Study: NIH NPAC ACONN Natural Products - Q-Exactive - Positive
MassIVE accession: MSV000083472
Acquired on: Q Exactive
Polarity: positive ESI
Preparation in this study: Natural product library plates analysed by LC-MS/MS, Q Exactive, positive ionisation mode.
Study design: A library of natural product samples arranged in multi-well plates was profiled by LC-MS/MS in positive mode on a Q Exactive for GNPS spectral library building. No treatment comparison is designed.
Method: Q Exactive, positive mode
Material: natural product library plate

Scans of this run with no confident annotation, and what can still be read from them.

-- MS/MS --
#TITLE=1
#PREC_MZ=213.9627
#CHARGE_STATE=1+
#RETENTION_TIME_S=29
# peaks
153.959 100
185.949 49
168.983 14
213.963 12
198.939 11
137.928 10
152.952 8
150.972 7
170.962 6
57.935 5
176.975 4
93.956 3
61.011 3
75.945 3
Likely inorganic or metal-containing ion.

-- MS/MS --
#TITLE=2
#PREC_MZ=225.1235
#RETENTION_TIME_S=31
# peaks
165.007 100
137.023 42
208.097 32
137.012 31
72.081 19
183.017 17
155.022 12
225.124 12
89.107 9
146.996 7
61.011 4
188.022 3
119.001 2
Main product ions: 208.097 C11H14NO3+, 137.023 C7H5O3+, 89.107 C4H13N2+, 72.081 C4H10N+. Tentative composition C11H17N2O3+.

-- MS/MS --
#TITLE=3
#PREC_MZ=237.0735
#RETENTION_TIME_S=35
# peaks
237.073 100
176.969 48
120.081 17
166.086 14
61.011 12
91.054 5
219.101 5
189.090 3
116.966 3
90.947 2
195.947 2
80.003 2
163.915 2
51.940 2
Small ions: 91.054 C7H7+.

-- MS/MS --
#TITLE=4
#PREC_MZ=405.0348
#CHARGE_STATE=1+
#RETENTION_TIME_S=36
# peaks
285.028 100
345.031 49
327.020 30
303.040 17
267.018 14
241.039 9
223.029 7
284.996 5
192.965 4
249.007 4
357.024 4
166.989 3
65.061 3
Tentative formulas, best first: C12H13N4O10S+, score 0.41.

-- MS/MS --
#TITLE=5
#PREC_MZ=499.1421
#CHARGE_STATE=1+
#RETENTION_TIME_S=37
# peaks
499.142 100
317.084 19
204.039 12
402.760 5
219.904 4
Likely formula C20H28O13 ([M+Na]+, ion C20H28NaO13+).
Ranked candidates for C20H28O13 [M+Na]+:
  Primeverin, COC(=O)c1ccc(OC)cc1OC1OC(COC2OCC(O)C(O)C2O)C(O)C(O)C1O 0.07
  Primulaverin, COC(=O)c1cc(OC)ccc1OC1OC(COC2OCC(O)C(O)C2O)C(O)C(O)C1O 0.06
  COc1cc(OC2OC(COC3OCC(O)(CO)C3O)C(O)C(O)C2O)cc(O)c1C(C)=O 0.05
  not listed 0.82

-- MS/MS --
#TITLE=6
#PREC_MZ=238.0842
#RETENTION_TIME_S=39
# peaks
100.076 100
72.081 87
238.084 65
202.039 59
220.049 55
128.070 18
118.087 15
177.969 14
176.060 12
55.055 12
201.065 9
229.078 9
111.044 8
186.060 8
Tentative formulas, best first: C8H17NO5P+, score 0.28. Small ions: 128.070 C6H10NO2+, 118.087 C5H12NO2+, 100.076 C5H10NO+, 72.081 C4H10N+, 55.055 C4H7+.

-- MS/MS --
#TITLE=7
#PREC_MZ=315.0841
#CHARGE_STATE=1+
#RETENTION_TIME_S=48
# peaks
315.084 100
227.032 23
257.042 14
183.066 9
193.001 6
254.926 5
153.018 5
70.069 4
Fragments: 257.042 C12H10NaO5+, 227.032 C11H8NaO4+, 183.066 C9H11O4+. Tentative composition C15H16NaO6+.

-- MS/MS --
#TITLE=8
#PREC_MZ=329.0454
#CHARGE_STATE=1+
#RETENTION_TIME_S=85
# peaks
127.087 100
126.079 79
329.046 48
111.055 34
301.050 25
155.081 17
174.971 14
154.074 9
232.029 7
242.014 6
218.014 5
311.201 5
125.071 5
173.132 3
Tentative formulas, best first: C14H15Cl2N2O3+, score 0.57. The first would be C14H14Cl2N2O3 as [M+H]+. Assuming C14H15Cl2N2O3+: main product ions: 301.050 C13H15Cl2N2O2+, 155.081 C7H11N2O2+, 127.087 C6H11N2O+, 111.055 C5H7N2O+. Precursor loses CO to 301.050.

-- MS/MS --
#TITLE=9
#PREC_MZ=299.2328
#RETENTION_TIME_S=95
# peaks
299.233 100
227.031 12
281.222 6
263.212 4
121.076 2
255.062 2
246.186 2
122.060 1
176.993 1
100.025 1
Precursor loses H2O to 281.222, 2 H2O to 263.212.

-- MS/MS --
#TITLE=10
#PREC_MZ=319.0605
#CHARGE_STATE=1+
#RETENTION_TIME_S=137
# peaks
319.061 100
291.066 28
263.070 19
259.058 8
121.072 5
Fragment formulas: 291.066 C18H11O4+, 263.070 C17H11O3+. Tentative composition C19H11O5+.

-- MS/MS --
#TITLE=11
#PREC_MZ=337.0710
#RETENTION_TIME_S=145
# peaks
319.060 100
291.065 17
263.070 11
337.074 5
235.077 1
Main product ions: 319.060 C19H11O5+, 291.065 C18H11O4+, 263.070 C17H11O3+. Likely formula C19H12O6 ([M+H]+, ion C19H13O6+).
Ranked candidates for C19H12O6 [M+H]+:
  O=C1c2c(O)cccc2C(O)C12Oc1ccc3cccc(O)c3c1O2 0.10
  not listed 0.90

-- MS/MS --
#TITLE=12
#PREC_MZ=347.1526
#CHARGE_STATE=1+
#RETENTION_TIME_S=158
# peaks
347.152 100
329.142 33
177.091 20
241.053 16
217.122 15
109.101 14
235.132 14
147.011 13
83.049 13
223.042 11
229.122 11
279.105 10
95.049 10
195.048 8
Tentative formulas, best first: C16H27O6S+, score 0.25. Precursor loses H2O to 329.142. Small ions: 109.101 C8H13+, 95.049 C6H7O+, 83.049 C5H7O+.

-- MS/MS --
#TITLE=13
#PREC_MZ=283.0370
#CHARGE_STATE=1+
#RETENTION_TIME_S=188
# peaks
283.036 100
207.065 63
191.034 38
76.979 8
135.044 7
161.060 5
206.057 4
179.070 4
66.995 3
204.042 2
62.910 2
Tentative formulas, best first: C12H12O6P+, score 0.61; C13H12ClO5+, score 0.33. The first would be C12H11O6P as [M+H]+. Assuming C12H12O6P+: peaks explained: 179.070 C10H11O3+, 161.060 C10H9O2+, 135.044 C8H7O2+.

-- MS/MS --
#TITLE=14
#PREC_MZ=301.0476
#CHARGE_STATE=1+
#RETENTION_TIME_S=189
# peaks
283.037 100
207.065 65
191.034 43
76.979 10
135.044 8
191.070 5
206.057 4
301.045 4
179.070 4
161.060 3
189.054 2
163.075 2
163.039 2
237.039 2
Likely metal adduct ion.

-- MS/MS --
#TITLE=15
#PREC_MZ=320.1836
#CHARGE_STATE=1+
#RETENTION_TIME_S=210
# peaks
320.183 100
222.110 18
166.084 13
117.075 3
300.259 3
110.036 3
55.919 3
Fragments: 222.110 C10H17NNaO3+, 166.084 C7H13NNaO2+. Tentative composition C16H27NNaO4+.

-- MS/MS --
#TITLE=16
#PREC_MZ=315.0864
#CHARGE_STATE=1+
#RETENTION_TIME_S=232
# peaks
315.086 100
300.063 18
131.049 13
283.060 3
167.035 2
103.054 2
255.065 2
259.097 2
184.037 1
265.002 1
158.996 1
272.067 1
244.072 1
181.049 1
Fragment formulas: 283.060 C16H11O5+, 259.097 C15H15O4+, 255.065 C15H11O4+, 167.035 C8H7O4+, 131.049 C9H7O+, 103.054 C8H7+. [M+H]+ of C17H14O6; a weak lead is Odoratin, COc1ccc(-c2coc3cc(O)c(OC)cc3c2=O)cc1O or something close to it.
Ranked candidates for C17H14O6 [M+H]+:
  Odoratin, COc1ccc(-c2coc3cc(O)c(OC)cc3c2=O)cc1O 0.14
  7,3'-Di-O-methylorobol, COc1cc(O)c2c(=O)c(-c3ccc(O)c(OC)c3)coc2c1 0.14
  3'-Hydroxy-8-O-methylretusin, COc1ccc(-c2coc3c(OC)c(O)ccc3c2=O)cc1O 0.03
  not listed 0.69

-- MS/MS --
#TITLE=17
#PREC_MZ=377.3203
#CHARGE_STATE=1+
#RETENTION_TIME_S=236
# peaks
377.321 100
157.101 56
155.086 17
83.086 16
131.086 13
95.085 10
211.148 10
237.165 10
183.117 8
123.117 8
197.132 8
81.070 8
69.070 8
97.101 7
Main product ions: 211.148 C16H19+, 157.101 C12H13+, 155.086 C12H11+, 131.086 C10H11+, 95.085 C7H11+, 83.086 C6H11+. Tentative composition C28H41+.

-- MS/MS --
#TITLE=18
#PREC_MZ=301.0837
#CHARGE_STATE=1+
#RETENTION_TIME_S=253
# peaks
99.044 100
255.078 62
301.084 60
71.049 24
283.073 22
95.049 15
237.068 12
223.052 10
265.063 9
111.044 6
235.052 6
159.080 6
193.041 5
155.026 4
Tentative formulas, best first: C13H18O6P+, score 0.68; C14H18ClO5+, score 0.20; C18H14NaO3+, score 0.10. The first would be C13H17O6P as [M+H]+. Assuming C13H18O6P+: main product ions: 255.078 C12H16O4P+, 99.044 C5H7O2+. Precursor loses H2O to 283.073, CH2O2 to 255.078, CH2O2 + H2O to 237.068.

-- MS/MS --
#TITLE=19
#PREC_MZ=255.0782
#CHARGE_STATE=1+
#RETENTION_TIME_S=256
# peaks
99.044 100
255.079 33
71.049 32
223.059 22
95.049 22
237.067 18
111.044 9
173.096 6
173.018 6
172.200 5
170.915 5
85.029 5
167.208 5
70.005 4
Tentative formulas, best first: C12H16O4P+, score 0.59; C13H16ClO3+, score 0.37. The first would be C12H15O4P as [M+H]+. Assuming C12H16O4P+: fragments: 237.067 C12H14O3P+, 95.049 C6H7O+, 71.049 C4H7O+. Precursor loses H2O to 237.067.

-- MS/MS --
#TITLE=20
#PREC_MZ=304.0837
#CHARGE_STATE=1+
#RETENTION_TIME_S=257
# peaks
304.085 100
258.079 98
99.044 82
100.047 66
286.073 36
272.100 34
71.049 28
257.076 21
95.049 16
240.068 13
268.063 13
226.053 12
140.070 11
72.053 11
Precursor loses H2O to 286.073, 2 H2O to 268.063, CH2O2 to 258.079, CH2O2 + H2O to 240.068. Small ions: 140.070 C7H10NO2+, 99.044 C5H7O2+, 95.049 C6H7O+, 71.049 C4H7O+.

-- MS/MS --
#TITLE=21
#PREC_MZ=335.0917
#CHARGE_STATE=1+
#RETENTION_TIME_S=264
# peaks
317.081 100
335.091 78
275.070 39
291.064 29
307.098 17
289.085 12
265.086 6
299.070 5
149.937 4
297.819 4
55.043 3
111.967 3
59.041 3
Fragment formulas: 317.081 C20H13O4+, 275.070 C18H11O3+. Likely formula C20H14O5 ([M+H]+, ion C20H15O5+).

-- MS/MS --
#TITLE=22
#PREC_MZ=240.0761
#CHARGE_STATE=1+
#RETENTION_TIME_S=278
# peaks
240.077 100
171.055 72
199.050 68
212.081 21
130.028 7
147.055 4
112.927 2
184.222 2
Assigned ions: 212.081 C12H10N3O+, 199.050 C11H7N2O2+, 171.055 C10H7N2O+. Tentative composition C13H10N3O2+.

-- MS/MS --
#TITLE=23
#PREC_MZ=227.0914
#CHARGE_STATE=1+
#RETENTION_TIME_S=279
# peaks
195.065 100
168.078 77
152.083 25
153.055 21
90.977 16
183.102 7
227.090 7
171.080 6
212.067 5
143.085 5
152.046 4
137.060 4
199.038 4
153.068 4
Assigned ions: 195.065 C10H11O4+, 183.102 C10H15O3+, 153.055 C8H9O3+. Likely Methyl 3,4,5-trimethoxybenzoate, COC(=O)c1cc(OC)c(OC)c(OC)c1 (C11H14O5, [M+H]+).
Ranked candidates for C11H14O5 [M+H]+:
  Methyl 3,4,5-trimethoxybenzoate, COC(=O)c1cc(OC)c(OC)c(OC)c1 0.71
  COC=C1C=C(OC)C(OC)=C1C(=O)OC 0.05
  not listed 0.24

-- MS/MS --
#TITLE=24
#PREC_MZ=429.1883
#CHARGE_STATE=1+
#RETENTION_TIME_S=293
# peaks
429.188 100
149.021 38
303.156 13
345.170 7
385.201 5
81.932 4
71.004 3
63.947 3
Assigned ions: 345.170 C20H25O5+, 303.156 C16H24NaO4+, 149.021 C6H6NaO3+. Tentative composition C22H30NaO7+.

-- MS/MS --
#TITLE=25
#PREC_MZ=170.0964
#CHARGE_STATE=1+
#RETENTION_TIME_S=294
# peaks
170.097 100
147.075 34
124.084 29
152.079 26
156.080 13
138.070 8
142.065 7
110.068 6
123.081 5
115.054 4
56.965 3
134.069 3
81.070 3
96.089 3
The ion is C12H12N+. Possibly formed in the source.

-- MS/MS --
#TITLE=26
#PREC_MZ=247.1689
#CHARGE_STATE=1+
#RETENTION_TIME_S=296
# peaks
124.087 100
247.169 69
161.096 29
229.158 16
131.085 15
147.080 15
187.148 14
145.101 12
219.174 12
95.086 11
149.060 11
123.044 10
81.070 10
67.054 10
The ion is C16H23O2+.

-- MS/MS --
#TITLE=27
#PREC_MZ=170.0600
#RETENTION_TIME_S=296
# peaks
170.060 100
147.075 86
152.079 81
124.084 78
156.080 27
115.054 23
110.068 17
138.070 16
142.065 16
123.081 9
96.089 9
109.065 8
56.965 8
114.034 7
Tentative composition C11H8NO+. Possibly formed in the source.

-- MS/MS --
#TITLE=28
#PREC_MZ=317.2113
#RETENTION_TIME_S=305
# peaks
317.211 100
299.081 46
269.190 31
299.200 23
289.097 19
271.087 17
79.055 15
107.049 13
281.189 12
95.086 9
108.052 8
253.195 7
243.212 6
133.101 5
Fragments: 299.200 C20H27O2+, 269.190 C19H25O+. The ion is C20H29O3+.

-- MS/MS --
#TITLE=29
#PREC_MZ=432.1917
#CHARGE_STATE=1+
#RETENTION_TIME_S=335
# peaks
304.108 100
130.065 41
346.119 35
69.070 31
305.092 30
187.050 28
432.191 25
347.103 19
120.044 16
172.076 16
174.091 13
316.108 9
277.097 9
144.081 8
Main product ions: 346.119 C20H16N3O3+, 304.108 C18H14N3O2+, 130.065 C9H8N+. [M+H]+ of C25H25N3O4; best candidate, uncertain: Asterrelenin, C=CC(C)(C)C12CC3(O)C(=O)Nc4ccccc4C(=O)N3C1N(C(C)=O)c1ccccc12.
Ranked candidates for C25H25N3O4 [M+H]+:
  Asterrelenin, C=CC(C)(C)C12CC3(O)C(=O)Nc4ccccc4C(=O)N3C1N(C(C)=O)c1ccccc12 0.63
  LL-S490beta, C=CC(C)(C)C12CC3C(=O)Nc4ccccc4C(=O)N3C1N(OC(C)=O)c1ccccc12 0.03
  not listed 0.34
